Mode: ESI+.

Scan(spectrum="S1", prec_mz=483.3810, energy=27.5, mz_array=[67.0550,79.0552,81.0705,89.0602,93.0703,95.0861,105.0703,107.0861,109.1014,117.0554,119.0858,121.1018,123.1172,131.0860,133.0856,133.1015,135.1170,142.0760,145.1020,147.1172,159.1170,161.1322,173.1332,177.1283,189.1643,201.1271,201.1639,215.1435,219.1380,284.1781,405.3124,453.3105,453.3709,454.3718,465.3357,483.3843], intensity_array=[0.021,0.011,0.026,0.049,0.026,0.027,0.026,0.034,0.016,0.015,0.032,0.013,0.014,0.017,0.018,0.021,0.023,0.010,0.011,0.022,0.015,0.014,0.020,0.012,0.080,0.022,0.011,0.027,0.041,0.013,0.015,0.019,0.351,0.026,0.020,1.000], annotation=["C5H7+","","C6H9+","","C7H9+","C7H11+","C8H9+","C8H11+","C8H13+","C5H9O3+","C9H11+","","","C10H11+","","C10H13+","C10H15+","","","C11H15+","C12H15+","","C13H17+","","C14H21+","C14H17O+","","C15H19O+","C14H19O2+","","","","C29H50NaO2+ (loss of CH2O)","","","C30H52NaO3+ (precursor)"])
ID: Ion formula probably C30H52NaO3+. Estimated probability 0.86.
Structure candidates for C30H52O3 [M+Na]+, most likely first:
  26% Protopanaxadiol, CC(C)=CCCC(C)(O)C1CCC2(C)C1C(O)CC1C3(C)CCC(O)C(C)(C)C3CCC12C
  4% Cycloartane-3,24,25-triol, CC(CCC(O)C(C)(C)O)C1CCC2(C)C3CCC4C(C)(C)C(O)CCC45CC35CCC12C
  70% other

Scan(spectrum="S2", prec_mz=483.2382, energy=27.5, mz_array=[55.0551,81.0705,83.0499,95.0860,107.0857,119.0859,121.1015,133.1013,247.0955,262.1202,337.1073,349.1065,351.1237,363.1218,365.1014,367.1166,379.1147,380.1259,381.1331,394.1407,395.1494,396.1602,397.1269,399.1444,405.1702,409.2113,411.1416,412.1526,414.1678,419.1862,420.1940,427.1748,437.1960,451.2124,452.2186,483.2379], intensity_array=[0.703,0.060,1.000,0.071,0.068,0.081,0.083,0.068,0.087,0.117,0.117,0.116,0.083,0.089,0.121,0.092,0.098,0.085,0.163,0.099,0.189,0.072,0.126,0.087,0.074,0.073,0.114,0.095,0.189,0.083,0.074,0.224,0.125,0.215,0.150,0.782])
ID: Precursor loses CH4O to 451.2124, C2H6O to 437.1960. Small ions: 133.1013 C10H13+, 121.1015 C9H13+, 119.0859 C9H11+, 107.0857 C8H11+, 95.0860 C7H11+, 83.0499 C5H7O+, 81.0705 C6H9+. Formula: undetermined. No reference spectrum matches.

Scan(spectrum="S3", prec_mz=483.2721, energy=27.5, mz_array=[55.0550,57.0707,67.0550,69.0707,81.0705,83.0864,91.0549,93.0704,95.0860,97.1019,105.0704,107.0859,109.1017,119.0860,121.1015,123.1171,131.0857,133.1013,135.1171,145.1012,147.1172,157.1016,159.1172,161.1327,163.1483,169.1014,175.1492,185.1327,187.1483,189.1279,189.1642,197.1329,265.1948,311.2577,353.2485,423.3284], intensity_array=[0.391,0.171,0.267,0.628,0.416,0.321,0.268,0.381,0.687,0.173,0.368,0.580,0.382,0.524,0.521,0.294,0.294,0.340,0.224,0.319,0.264,0.423,0.199,0.203,0.192,0.255,0.190,0.178,0.232,0.176,0.330,0.175,0.279,0.940,0.173,1.000], annotation=["C4H7+","C4H9+","C5H7+","C5H9+","C6H9+","C6H11+","C7H7+","C7H9+","C7H11+","C7H13+","C8H9+","C8H11+","C8H13+","C9H11+","C9H13+","C9H15+","C10H11+","C10H13+","C10H15+","C11H13+","C11H15+","C12H13+","C12H15+","C12H17+","C12H19+","C13H13+","C13H19+","C14H17+","C14H19+","C13H17O+","C14H21+","C15H17+","C20H25+","","",""])
ID: Ion formula probably C22H44O9P+. The call may need more than this one scan. Estimated probability 0.75.

Scan(spectrum="S4", prec_mz=487.1924, energy=27.5, mz_array=[53.0326,57.0344,69.0343,69.0707,70.0660,71.0502,72.0816,81.0343,84.0814,85.0292,86.0971,98.9761,99.0444,129.1022,137.0598,145.0761,147.0917,149.0964,163.0388,170.1696,173.0719,175.0869,179.0343,185.8091,190.8764,191.0817,261.1234,307.1290,325.1394,334.0456,401.1481], intensity_array=[0.022,0.026,0.142,0.064,0.062,0.065,0.048,0.170,0.061,0.100,0.118,0.098,0.068,0.042,0.035,0.044,0.058,0.055,0.062,0.024,0.092,0.059,0.035,0.025,0.030,1.000,0.034,0.280,0.630,0.034,0.030], annotation=["","","C4H5O+","C5H9+","C4H8N+","C4H7O+","C4H10N+","C5H5O+","C5H10N+","C4H5O2+","C5H12N+","","C5H7O2+","C6H13N2O+","","C9H9N2+","C9H11N2+","C10H13O+","C9H7O3+","","C10H9N2O+","C10H11N2O+","","","","C10H11N2O2+","","C15H19N2O5+ (loss of C6H12O6)","C15H21N2O6+ (loss of C6H10O5)","",""])
ID: Ion C21H31N2O11+, likely [M+H]+ of C21H30N2O11; structure open. Estimated probability 0.76.

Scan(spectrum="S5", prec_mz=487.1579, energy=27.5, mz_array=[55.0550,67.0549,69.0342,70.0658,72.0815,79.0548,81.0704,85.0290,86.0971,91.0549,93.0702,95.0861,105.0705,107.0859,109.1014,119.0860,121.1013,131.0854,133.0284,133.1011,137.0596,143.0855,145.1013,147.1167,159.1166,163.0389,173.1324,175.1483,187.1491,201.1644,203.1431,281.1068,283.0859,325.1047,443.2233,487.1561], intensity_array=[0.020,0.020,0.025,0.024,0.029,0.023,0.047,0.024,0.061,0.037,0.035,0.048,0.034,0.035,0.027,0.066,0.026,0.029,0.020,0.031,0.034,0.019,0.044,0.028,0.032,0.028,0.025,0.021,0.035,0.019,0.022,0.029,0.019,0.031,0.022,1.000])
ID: Precursor loses C6H10O5 to 325.1047. Small ions: 173.1324 C13H17+, 147.1167 C11H15+, 145.1013 C11H13+, 143.0855 C11H11+, 133.1011 C10H13+, 131.0854 C10H11+, 121.1013 C9H13+, 119.0860 C9H11+, 109.1014 C8H13+, 107.0859 C8H11+, 105.0705 C8H9+, 95.0861 C7H11+, 93.0702 C7H9+, 91.0549 C7H7+, 86.0971 C5H12N+, 85.0290 C4H5O2+, 81.0704 C6H9+, 79.0548 C6H7+, 72.0815 C4H10N+, 70.0658 C4H8N+, 67.0549 C5H7+. Often a marker: 91.0549 (benzyl or tropylium), 86.0971 (leucine or isoleucine immonium), 70.0658 (proline immonium); isomers are possible. Formula: undetermined. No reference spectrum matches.

Scan(spectrum="S6", prec_mz=485.2385, energy=27.5, mz_array=[67.0551,69.0342,69.0707,79.0550,81.0707,85.0289,91.0548,93.0705,95.0497,95.0861,105.0704,107.0860,109.1017,111.0808,119.0859,121.1016,123.1169,131.0857,133.1014,135.1170,143.0860,145.1012,147.1169,149.0963,155.0856,157.1010,159.1170,161.1323,173.1324,175.1479,187.1484,201.1640,203.1432,219.1745,237.1850,467.3156], intensity_array=[0.261,0.174,0.199,0.230,0.381,0.147,0.322,0.445,0.342,0.711,0.463,0.449,0.282,0.261,0.751,0.330,0.140,0.256,0.365,0.286,0.156,0.476,0.174,0.211,0.137,0.195,0.273,0.211,0.157,0.146,0.362,0.261,0.365,1.000,0.231,0.161], annotation=["C5H7+","C4H5O+","C5H9+","C6H7+","C6H9+","C4H5O2+","C7H7+","C7H9+","C6H7O+","C7H11+","C8H9+","C8H11+","C8H13+","C7H11O+","C9H11+","C9H13+","C9H15+","C10H11+","C10H13+","C10H15+","C11H11+","C11H13+","C11H15+","C10H13O+","C12H11+","C12H13+","C12H15+","C12H17+","C13H17+","C13H19+","C14H19+","C15H21+","C14H19O+","C15H23O+","C15H25O2+",""])
ID: Ion formula probably C24H37O10+. Estimated probability 0.86.

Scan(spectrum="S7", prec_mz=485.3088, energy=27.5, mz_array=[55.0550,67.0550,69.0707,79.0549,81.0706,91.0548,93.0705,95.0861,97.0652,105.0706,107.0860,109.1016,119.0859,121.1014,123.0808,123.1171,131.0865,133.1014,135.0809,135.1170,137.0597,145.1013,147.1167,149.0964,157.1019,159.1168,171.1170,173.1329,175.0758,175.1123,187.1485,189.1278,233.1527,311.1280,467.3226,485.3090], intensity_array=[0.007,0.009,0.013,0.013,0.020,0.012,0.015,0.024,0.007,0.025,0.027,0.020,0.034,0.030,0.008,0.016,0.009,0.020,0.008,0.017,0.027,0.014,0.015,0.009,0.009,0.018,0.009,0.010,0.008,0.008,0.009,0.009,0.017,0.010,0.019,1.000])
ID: Small ions: 173.1329 C13H17+, 171.1170 C13H15+, 159.1168 C12H15+, 157.1019 C12H13+, 149.0964 C10H13O+, 147.1167 C11H15+, 145.1013 C11H13+, 135.1170 C10H15+, 135.0809 C9H11O+, 133.1014 C10H13+, 123.1171 C9H15+, 123.0808 C8H11O+, 121.1014 C9H13+, 119.0859 C9H11+, 109.1016 C8H13+, 107.0860 C8H11+, 105.0706 C8H9+, 97.0652 C6H9O+, 95.0861 C7H11+, 93.0705 C7H9+, 91.0548 C7H7+, 79.0549 C6H7+. Often a marker: 91.0548 (benzyl or tropylium); isomers are possible. Formula candidates: C30H45O3S+, score 0.16; C24H46NaO8+, score 0.14. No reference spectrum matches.

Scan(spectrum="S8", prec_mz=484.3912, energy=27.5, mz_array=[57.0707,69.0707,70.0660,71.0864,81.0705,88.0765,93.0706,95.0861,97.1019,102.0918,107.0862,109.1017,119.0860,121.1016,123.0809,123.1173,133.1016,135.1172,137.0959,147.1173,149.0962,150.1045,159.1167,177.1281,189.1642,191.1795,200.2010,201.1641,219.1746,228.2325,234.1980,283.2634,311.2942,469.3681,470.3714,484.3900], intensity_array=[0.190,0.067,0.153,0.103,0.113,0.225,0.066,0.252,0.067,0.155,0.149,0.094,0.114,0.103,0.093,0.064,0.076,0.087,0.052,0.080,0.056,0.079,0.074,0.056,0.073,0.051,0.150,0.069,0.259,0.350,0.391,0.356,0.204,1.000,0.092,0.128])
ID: Small ions: 159.1167 C12H15+, 149.0962 C10H13O+, 147.1173 C11H15+, 137.0959 C9H13O+, 135.1172 C10H15+, 133.1016 C10H13+, 123.1173 C9H15+, 123.0809 C8H11O+, 121.1016 C9H13+, 119.0860 C9H11+, 109.1017 C8H13+, 107.0862 C8H11+, 102.0918 C5H12NO+, 97.1019 C7H13+, 95.0861 C7H11+, 93.0706 C7H9+, 81.0705 C6H9+. Formula candidates: C28H55NO3P+, score 0.11. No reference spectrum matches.

Scan(spectrum="S9", prec_mz=484.3846, energy=27.5, mz_array=[55.0551,57.0708,69.0706,71.0863,73.0656,83.0862,85.1019,87.0445,89.0603,99.1174,107.0707,117.0915,130.0865,133.0861,136.9312,141.1642,168.9582,177.1123,185.1906,186.9683,204.9789,221.1393,229.2162,273.2419,317.1790,327.2025,467.3580], intensity_array=[0.031,0.317,0.020,0.296,0.066,0.027,0.275,0.029,1.000,0.035,0.037,0.041,0.024,0.478,0.025,0.044,0.020,0.184,0.066,0.045,0.022,0.024,0.111,0.057,0.052,0.060,0.099], annotation=["","C4H9+","","C5H11+","C4H9O+","","C6H13+","","C4H9O2+","","","C6H13O2+","","C6H13O3+","","C10H21+","","C8H17O4+","C12H25O+","","","","C14H29O2+","","","C14H31O8+ (loss of C10H23N)","C24H51O8+ (loss of NH3)"])
ID: [M+NH4]+ of C24H50O8; a weak lead is CCCCCCCCCCOCCOCCOCCOCCOCCOCCOCCO or something close to it. Estimated probability 0.67.
Structure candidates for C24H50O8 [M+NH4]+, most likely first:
  67% CCCCCCCCCCOCCOCCOCCOCCOCCOCCOCCO
  33% other

Scan(spectrum="S10", prec_mz=484.2544, energy=27.5, mz_array=[53.0394,55.0187,55.0552,65.0394,67.0550,69.0343,69.0707,79.0549,81.0343,81.0706,83.0497,85.0291,91.0548,93.0341,93.0706,95.0497,95.0861,105.0703,107.0861,117.0700,119.0859,121.0651,121.1014,129.0699,131.0858,133.1013,143.0857,145.1015,147.0803,157.1019,159.1171,161.0959,175.1126,256.1542,259.1694,305.1749], intensity_array=[0.175,0.161,0.159,0.190,0.550,0.619,0.169,0.566,0.170,0.565,0.157,0.515,0.889,0.541,0.440,0.240,1.000,0.884,0.203,0.219,0.498,0.438,0.216,0.305,0.475,0.423,0.238,0.248,0.293,0.263,0.168,0.174,0.158,0.211,0.326,0.356], annotation=["C4H5+","C3H3O+","C4H7+","C5H5+","C5H7+","C4H5O+","C5H9+","C6H7+","C5H5O+","C6H9+","C5H7O+","C4H5O2+","C7H7+","C6H5O+","C7H9+","C6H7O+","C7H11+","C8H9+","C8H11+","C9H9+","C9H11+","C8H9O+","C9H13+","C10H9+","C10H11+","C10H13+","C11H11+","C11H13+","C10H11O+","C12H13+","C12H15+","C11H13O+","C12H15O+","C13H22NO4+","C17H23O2+","C18H25O4+ (loss of C6H13NO5)"])
ID: Ion formula probably C24H38NO9+. Estimated probability 0.83.

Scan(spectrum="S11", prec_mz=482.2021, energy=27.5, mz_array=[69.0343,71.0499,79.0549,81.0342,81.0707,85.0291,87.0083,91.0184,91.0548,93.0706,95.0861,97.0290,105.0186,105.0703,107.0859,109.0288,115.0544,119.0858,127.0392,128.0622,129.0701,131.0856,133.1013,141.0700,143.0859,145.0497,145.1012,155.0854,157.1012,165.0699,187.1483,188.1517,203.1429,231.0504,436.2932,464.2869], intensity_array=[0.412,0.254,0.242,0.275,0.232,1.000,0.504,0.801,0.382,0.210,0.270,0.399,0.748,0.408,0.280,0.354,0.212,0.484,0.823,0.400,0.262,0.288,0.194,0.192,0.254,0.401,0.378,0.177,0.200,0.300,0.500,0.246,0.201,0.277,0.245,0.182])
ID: Formula candidates: C23H32NO10+, score 0.84. Top candidate: [M+NH4]+ of C23H28O10. Under C23H32NO10+: assigned ions: 231.0504 C9H11O7+, 203.1429 C14H19O+, 187.1483 C14H19+, 165.0699 C13H9+, 157.1012 C12H13+, 155.0854 C12H11+, 145.1012 C11H13+, 145.0497 C6H9O4+, 143.0859 C11H11+, 141.0700 C11H9+, 133.1013 C10H13+, 131.0856 C10H11+, 129.0701 C10H9+, 127.0392 C6H7O3+, 119.0858 C9H11+, 115.0544 C9H7+, 109.0288 C6H5O2+, 107.0859 C8H11+, 105.0703 C8H9+, 105.0186 C3H5O4+, 97.0290 C5H5O2+, 95.0861 C7H11+, 93.0706 C7H9+, 91.0548 C7H7+, 87.0083 C3H3O3+, 85.0291 C4H5O2+, 81.0707 C6H9+, 81.0342 C5H5O+, 79.0549 C6H7+, 71.0499 C4H7O+, 69.0343 C4H5O+. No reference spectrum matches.

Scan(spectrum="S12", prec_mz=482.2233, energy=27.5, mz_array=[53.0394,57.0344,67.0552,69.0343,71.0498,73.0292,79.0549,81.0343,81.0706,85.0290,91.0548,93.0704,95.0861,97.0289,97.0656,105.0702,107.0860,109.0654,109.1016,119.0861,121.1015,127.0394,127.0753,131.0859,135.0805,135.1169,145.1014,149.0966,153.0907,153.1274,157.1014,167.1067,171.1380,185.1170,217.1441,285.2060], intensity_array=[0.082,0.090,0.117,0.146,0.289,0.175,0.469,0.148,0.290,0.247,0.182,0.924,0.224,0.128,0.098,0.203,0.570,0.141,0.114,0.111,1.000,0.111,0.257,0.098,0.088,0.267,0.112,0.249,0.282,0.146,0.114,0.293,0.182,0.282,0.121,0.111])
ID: Small ions: 171.1380 C10H19O2+, 157.1014 C12H13+, 153.1274 C10H17O+, 149.0966 C10H13O+, 145.1014 C11H13+, 135.1169 C10H15+, 135.0805 C9H11O+, 131.0859 C10H11+, 127.0753 C7H11O2+, 127.0394 C6H7O3+, 121.1015 C9H13+, 119.0861 C9H11+, 109.1016 C8H13+, 109.0654 C7H9O+, 107.0860 C8H11+, 105.0702 C8H9+, 97.0289 C5H5O2+, 95.0861 C7H11+, 93.0704 C7H9+, 91.0548 C7H7+, 85.0290 C4H5O2+, 81.0706 C6H9+, 79.0549 C6H7+, 71.0498 C4H7O+. Often a marker: 91.0548 (benzyl or tropylium); isomers are possible. Formula: undetermined. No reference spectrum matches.

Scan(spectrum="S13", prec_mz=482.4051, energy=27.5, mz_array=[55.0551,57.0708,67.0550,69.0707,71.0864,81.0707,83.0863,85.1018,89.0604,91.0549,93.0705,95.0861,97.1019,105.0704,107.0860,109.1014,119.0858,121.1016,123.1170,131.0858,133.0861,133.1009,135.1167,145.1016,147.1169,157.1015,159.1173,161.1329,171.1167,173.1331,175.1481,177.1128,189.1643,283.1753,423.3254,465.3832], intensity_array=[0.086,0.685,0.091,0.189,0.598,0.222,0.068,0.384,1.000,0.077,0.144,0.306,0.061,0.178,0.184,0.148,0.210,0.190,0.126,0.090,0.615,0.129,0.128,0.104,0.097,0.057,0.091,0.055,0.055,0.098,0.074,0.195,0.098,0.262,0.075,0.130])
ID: Small ions: 173.1331 C13H17+, 171.1167 C13H15+, 161.1329 C12H17+, 159.1173 C12H15+, 157.1015 C12H13+, 147.1169 C11H15+, 145.1016 C11H13+, 135.1167 C10H15+, 133.0861 C6H13O3+, 131.0858 C10H11+, 123.1170 C9H15+, 121.1016 C9H13+, 119.0858 C9H11+, 109.1014 C8H13+, 107.0860 C8H11+, 105.0704 C8H9+, 97.1019 C7H13+, 95.0861 C7H11+, 93.0705 C7H9+, 91.0549 C7H7+, 89.0604 C4H9O2+, 85.1018 C6H13+, 83.0863 C6H11+. Often a marker: 133.0861 (polyethylene glycol unit), 89.0604 (polyethylene glycol unit); isomers are possible. Formula: undetermined. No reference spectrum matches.

Scan(spectrum="S14", prec_mz=486.2339, energy=27.5, mz_array=[55.0188,55.0551,67.0550,69.0343,71.0499,79.0549,81.0342,81.0706,83.0498,85.0291,87.0084,91.0548,93.0704,95.0497,95.0861,97.0290,105.0187,105.0339,105.0703,107.0861,109.0288,109.1013,117.0704,119.0858,121.0651,127.0391,128.0622,129.0703,131.0855,133.1014,137.0959,143.0857,145.0496,145.1015,161.0963,203.1068], intensity_array=[0.231,0.286,0.387,0.574,0.340,0.350,0.382,0.437,0.306,1.000,0.428,0.715,0.374,0.511,0.556,0.296,0.374,0.668,0.530,0.235,0.326,0.179,0.262,0.539,0.227,0.534,0.210,0.221,0.250,0.265,0.193,0.194,0.217,0.216,0.176,0.195], annotation=["C3H3O+","C4H7+","C5H7+","C4H5O+","C4H7O+","C6H7+","C5H5O+","C6H9+","C5H7O+","C4H5O2+","C3H3O3+","C7H7+","C7H9+","C6H7O+","C7H11+","C5H5O2+","C3H5O4+","C7H5O+","C8H9+","C8H11+","C6H5O2+","C8H13+","C9H9+","C9H11+","C8H9O+","C6H7O3+","C10H8+•","C10H9+","C10H11+","C10H13+","C9H13O+","C11H11+","C6H9O4+","C11H13+","C11H13O+","C13H15O2+"])
ID: Ion formula probably C23H36NO10+. Estimated probability 0.83.

Scan(spectrum="S15", prec_mz=484.2182, energy=27.5, mz_array=[55.0187,55.0550,69.0342,79.0548,81.0344,81.0706,84.0387,85.0291,87.0083,91.0549,97.0288,105.0704,107.0857,111.0809,121.0652,127.0394,131.0861,135.0806,181.9742,309.9679], intensity_array=[0.575,0.225,0.356,0.287,0.135,0.158,0.138,0.345,0.195,0.323,0.181,0.297,0.145,1.000,0.152,0.329,0.163,0.205,0.142,0.146], annotation=["C3H3O+","C4H7+","C4H5O+","C6H7+","C5H5O+","C6H9+","","C4H5O2+","C3H3O3+","C7H7+","C5H5O2+","C8H9+","C8H11+","C7H11O+","C8H9O+","C6H7O3+","C10H11+","C9H11O+","",""])
ID: Ion formula probably C23H34NO10+. Estimated probability 0.79.

Scan(spectrum="S16", prec_mz=484.4726, energy=27.5, mz_array=[55.0551,57.0708,58.0657,67.0551,69.0708,70.0660,71.0864,73.0290,79.0547,81.0706,83.0863,85.1019,88.0764,93.0706,95.0862,102.0919,105.0700,107.0862,109.1017,119.0859,123.1171,133.1014,135.1167,189.1637,217.1586,228.2324,229.2357,233.1547,234.1569,246.2431,255.2321,256.2635,283.2633,284.2679,424.3293,484.4727], intensity_array=[0.021,0.148,0.015,0.036,0.032,0.133,0.077,0.014,0.012,0.046,0.025,0.037,0.176,0.018,0.057,0.117,0.014,0.022,0.026,0.022,0.018,0.023,0.013,0.020,0.012,0.437,0.014,0.017,0.013,0.041,0.051,0.040,0.488,0.021,0.019,1.000], annotation=["C4H7+","C4H9+","","C5H7+","C5H9+","C4H8N+","C5H11+","","","C6H9+","C6H11+","C6H13+","C4H10NO+","","C7H11+","C5H12NO+","","C8H11+","C8H13+","C9H11+","","C10H13+","","C14H21+","","C14H30NO+","","","","C14H32NO2+","C16H31O2+","C16H34NO+","C18H35O2+","","","C30H62NO3+ (precursor)"])
ID: Ion formula probably C30H62NO3+. Estimated probability 0.75.

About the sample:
Source given for the study: Platycodon grandiflorus
MS platform: Q Exactive
Data set: Reference metabolome of Platycodon grandiflorus, several tissues, redundant spectra removed
